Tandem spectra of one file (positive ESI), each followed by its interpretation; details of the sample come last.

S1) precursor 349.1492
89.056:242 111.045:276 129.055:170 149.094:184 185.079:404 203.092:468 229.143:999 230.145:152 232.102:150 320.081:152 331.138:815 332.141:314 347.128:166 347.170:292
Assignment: Best ion formula, uncertain: C15H25O9+. Eluted at 3.0 min.

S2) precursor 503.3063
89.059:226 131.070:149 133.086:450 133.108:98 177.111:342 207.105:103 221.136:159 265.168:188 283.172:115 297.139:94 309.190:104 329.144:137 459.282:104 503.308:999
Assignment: [M+H]+ of C22H46O12, probably undecaethylene glycol, OCCOCCOCCOCCOCCOCCOCCOCCOCCOCCOCCO. Likely class: Organooxygen compounds. (p = 0.85). Eluted at 2.8 min.
Structure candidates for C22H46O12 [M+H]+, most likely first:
undecaethylene glycol, OCCOCCOCCOCCOCCOCCOCCOCCOCCOCCOCCO: 0.85
something else: 0.15
Peaks:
m/z 89.059 C4H9O2+ (*CCOCCO)
m/z 131.070 C6H11O3+
m/z 133.086 C6H13O3+ (*CCOCCOCCO)
m/z 177.111 C8H17O4+ (*CCOCCOCCOCCO)
m/z 221.136 C10H21O5+ (*CCOCCOCCOCCOCCO)
m/z 283.172 C12H27O7+ (*OCCOCCOCCOCCOCCOCCO)
m/z 309.190 C14H29O7+ (*CCOCCOCCOCCOCCOCCOCCO)
m/z 329.144 C12H25O10+
m/z 459.282 C20H43O11+ (C2H4O lost)
m/z 503.308 C22H47O12+ (precursor)

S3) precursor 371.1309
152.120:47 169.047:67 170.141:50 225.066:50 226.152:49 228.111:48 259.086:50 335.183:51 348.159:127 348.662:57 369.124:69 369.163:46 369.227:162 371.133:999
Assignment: Best ion formula, uncertain: C15H24NaO9+. Another ion of the same compound would help confirm this. Eluted at 3.0 min.

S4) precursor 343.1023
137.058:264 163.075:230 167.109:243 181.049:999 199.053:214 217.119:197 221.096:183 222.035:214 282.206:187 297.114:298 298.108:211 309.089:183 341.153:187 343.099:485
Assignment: Best ion formula, uncertain: C15H19O9+. This scan alone may not settle the call. Much of the strong signal is not assigned to this ion. Eluted at 3.0 min.

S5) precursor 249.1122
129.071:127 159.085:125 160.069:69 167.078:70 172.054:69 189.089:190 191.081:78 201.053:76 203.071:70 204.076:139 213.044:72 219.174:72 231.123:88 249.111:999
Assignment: Best ion formula, uncertain: C14H17O4+. Eluted at 2.8 min.

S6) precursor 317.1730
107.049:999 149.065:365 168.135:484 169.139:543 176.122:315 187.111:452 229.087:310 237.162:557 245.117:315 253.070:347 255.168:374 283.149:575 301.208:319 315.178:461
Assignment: Best ion formula, uncertain: C19H25O4+. This scan alone may not settle the call. Much of the strong signal is not assigned to this ion. Eluted at 3.3 min.

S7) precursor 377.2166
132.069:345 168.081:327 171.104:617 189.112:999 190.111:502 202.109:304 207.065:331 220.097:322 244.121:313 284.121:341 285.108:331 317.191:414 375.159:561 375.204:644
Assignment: Best ion formula, uncertain: C18H33O8+. This scan alone may not settle the call. Much of the strong signal is not assigned to this ion. Eluted at 3.3 min.

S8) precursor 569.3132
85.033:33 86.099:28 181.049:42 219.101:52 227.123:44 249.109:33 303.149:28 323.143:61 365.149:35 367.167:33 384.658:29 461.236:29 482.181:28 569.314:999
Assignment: Best ion formula, uncertain: C24H50NaO13+. Another ion of the same compound would help confirm this. Eluted at 2.8 min.

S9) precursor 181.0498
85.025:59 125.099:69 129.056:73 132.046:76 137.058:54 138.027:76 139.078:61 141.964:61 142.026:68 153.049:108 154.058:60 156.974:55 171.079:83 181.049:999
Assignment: Best ion formula, uncertain: C9H9O4+. This scan alone may not settle the call. Eluted at 2.9 min.

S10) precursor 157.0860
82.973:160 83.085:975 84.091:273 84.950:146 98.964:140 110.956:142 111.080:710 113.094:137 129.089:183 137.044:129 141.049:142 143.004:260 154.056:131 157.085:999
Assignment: The ion is C8H13O3+. Eluted at 2.8 min.

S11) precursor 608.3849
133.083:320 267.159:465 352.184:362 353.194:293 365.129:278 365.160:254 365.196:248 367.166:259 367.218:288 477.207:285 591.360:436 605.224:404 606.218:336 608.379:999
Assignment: Best ion formula, uncertain: C26H58NO14+. This scan alone may not settle the call. Eluted at 3.0 min.

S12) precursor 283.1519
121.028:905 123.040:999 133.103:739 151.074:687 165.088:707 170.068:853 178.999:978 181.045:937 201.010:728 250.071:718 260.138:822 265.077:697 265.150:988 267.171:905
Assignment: Best ion formula, uncertain: C15H23O5+. This scan alone may not settle the call. Much of the strong signal is not assigned to this ion. Eluted at 2.9 min.

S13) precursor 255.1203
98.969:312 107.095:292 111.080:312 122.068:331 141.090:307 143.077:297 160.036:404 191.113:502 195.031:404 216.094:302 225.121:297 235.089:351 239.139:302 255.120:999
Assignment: Best ion formula, uncertain: C11H20NaO5+. Another ion of the same compound would help confirm this. Much of the strong signal is not assigned to this ion. Eluted at 3.2 min.

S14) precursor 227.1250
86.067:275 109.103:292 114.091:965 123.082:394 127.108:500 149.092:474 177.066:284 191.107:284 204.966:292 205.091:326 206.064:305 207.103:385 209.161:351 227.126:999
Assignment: The ion is C10H20NaO4+. Another ion of the same compound would help confirm this. Much of the strong signal is not assigned to this ion. Eluted at 2.8 min.

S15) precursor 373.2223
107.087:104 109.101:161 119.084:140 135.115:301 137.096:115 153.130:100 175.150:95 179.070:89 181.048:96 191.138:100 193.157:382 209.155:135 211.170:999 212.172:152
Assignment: Ion C19H33O7+, likely [M+H]+ of C19H32O7; structure open. (p = 0.81). Eluted at 3.2 min.
Peaks:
m/z 107.087 C8H11+
m/z 109.101 C8H13+
m/z 119.084 C9H11+
m/z 135.115 C10H15+
m/z 137.096 C9H13O+
m/z 175.150 C13H19+
m/z 179.070 C10H11O3+
m/z 181.048 C9H9O4+
m/z 193.157 C13H21O+
m/z 209.155 C13H21O2+
m/z 211.170 C13H23O2+

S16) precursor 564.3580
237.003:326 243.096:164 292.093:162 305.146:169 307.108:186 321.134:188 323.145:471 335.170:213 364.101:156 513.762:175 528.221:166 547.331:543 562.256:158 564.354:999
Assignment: Best ion formula, uncertain: C24H54NO13+. This scan alone may not settle the call. Eluted at 2.9 min.

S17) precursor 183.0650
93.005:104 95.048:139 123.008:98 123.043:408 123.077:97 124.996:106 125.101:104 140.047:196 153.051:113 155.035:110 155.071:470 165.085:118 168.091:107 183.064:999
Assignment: Ion C9H11O4+, likely [M+H]+ of C9H10O4; structure open. Eluted at 2.8 min.

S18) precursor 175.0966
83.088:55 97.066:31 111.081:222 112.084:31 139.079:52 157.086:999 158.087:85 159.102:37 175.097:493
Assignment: [M+H]+ of C8H14O4, probably Suberic acid, O=C(O)CCCCCCC(=O)O. Likely class: Fatty Acyls. This scan alone may not settle the call. (p = 0.71). Eluted at 2.7 min.
Structure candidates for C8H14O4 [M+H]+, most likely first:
Suberic acid, O=C(O)CCCCCCC(=O)O: 0.71
something else: 0.29
Peaks:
m/z 111.081 C7H11O+ (CH2O2 + H2O lost)
m/z 157.086 C8H13O3+ (H2O lost)
m/z 175.097 C8H15O4+ (precursor)

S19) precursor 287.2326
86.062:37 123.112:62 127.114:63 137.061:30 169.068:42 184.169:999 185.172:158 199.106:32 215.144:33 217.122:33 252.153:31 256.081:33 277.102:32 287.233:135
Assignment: [M+H]+ of C15H30N2O3, probably carboxymethyl-dimethyl-[3-(octanoylamino)propyl]azanium, CCCCCCCC(=O)NCCC[N+](C)(C)CC(=O)[O-]. This scan alone may not settle the call. (p = 0.75). Eluted at 3.3 min.
Structure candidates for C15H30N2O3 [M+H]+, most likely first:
carboxymethyl-dimethyl-[3-(octanoylamino)propyl]azanium, CCCCCCCC(=O)NCCC[N+](C)(C)CC(=O)[O-]: 0.75
something else: 0.25
Peaks:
m/z 184.169 C11H22NO+ (*CCCNC(=O)CCCCCCC)
m/z 287.233 C15H31N2O3+ (precursor)

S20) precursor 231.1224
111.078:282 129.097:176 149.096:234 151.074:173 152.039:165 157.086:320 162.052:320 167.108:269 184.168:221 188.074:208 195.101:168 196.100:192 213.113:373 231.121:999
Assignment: Best ion formula, uncertain: C11H19O5+. Much of the strong signal is not assigned to this ion. Eluted at 2.7 min.

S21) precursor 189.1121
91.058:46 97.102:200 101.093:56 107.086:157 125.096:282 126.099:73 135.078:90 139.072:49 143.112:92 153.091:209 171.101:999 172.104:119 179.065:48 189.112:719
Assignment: [M+H]+ of C9H16O4; best candidate, uncertain: Azelaic acid, O=C(O)CCCCCCCC(=O)O. Likely class: Fatty Acyls. (p = 0.65). Eluted at 3.2 min.
Structure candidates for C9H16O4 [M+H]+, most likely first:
Azelaic acid, O=C(O)CCCCCCCC(=O)O: 0.65
something else: 0.35
Peaks:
m/z 97.102 C7H13+ (C2H4O4 lost)
m/z 107.086 C8H11+ (CH6O4 lost)
m/z 125.096 C8H13O+ (CH2O2 + H2O lost)
m/z 153.091 C9H13O2+ (2 H2O lost)
m/z 171.101 C9H15O3+ (H2O lost)
m/z 189.112 C9H17O4+ (precursor)

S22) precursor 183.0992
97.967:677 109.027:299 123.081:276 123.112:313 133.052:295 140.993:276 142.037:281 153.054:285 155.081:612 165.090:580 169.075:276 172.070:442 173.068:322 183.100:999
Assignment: Best ion formula, uncertain: C10H15O3+. This scan alone may not settle the call. Much of the strong signal is not assigned to this ion. Eluted at 2.8 min.

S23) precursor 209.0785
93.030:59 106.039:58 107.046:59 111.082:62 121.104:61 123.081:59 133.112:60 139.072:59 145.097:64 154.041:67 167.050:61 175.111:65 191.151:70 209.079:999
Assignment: Best ion formula, uncertain: C9H14NaO4+. Another ion of the same compound would help confirm this. Eluted at 2.9 min.

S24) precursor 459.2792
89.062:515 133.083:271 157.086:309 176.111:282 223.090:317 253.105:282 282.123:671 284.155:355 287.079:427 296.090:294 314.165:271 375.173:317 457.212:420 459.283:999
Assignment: The ion is C20H43O11+. This scan alone may not settle the call. Much of the strong signal is not assigned to this ion. Eluted at 2.7 min.

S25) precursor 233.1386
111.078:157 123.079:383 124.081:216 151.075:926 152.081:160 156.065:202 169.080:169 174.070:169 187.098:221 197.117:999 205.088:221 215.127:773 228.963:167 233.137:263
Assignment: Best ion formula, uncertain: C11H21O5+. This scan alone may not settle the call. (p = 0.76). Eluted at 3.1 min.
Peaks:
m/z 123.079 C8H11O+
m/z 151.075 C9H11O2+ (C2H10O3 lost)
m/z 187.098 C9H15O4+ (C2H6O lost)
m/z 197.117 C11H17O3+ (2 H2O lost)
m/z 215.127 C11H19O4+ (H2O lost)
m/z 233.137 C11H21O5+ (precursor)

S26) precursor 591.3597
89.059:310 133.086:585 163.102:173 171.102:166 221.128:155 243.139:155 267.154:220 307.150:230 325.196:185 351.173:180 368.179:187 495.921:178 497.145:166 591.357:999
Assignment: The ion is C26H55O14+. This scan alone may not settle the call. Eluted at 3.0 min.

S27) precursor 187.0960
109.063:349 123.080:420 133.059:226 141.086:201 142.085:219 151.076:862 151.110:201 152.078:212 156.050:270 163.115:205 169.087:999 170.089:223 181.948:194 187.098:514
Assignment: Best ion formula, uncertain: C9H15O4+. Much of the strong signal is not assigned to this ion. Eluted at 2.9 min.

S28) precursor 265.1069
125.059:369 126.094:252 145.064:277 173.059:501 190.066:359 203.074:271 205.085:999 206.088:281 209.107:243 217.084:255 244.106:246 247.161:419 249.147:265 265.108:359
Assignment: The ion is C14H17O5+. This scan alone may not settle the call. Eluted at 3.2 min.

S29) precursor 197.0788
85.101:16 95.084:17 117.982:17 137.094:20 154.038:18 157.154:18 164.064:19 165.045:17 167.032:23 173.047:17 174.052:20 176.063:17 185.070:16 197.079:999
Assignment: Best ion formula, uncertain: C10H13O4+. This scan alone may not settle the call. Eluted at 2.7 min.

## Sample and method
Species: Homo sapiens
MS platform: maXis
Time: 4 months after first collection (Time2)
Method: maXis Impact, ESI positive
Extract: ethanol-water (1:1)
Material: hand skin swab
Project: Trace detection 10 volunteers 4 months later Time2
